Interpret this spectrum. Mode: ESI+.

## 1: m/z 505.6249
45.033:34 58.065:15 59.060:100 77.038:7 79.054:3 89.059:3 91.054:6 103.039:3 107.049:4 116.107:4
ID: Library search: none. Formula: undetermined. By mass alone: 91.054 C7H7+, 77.038 C6H5+, 59.060 C2H7N2+, 58.065 C3H8N+. Eluted at 5.4 min.

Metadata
Study organism: Water
Sample metadata: method: pre-defined method, reversed-phase LC-HRMS; material: river water passive sampler extract
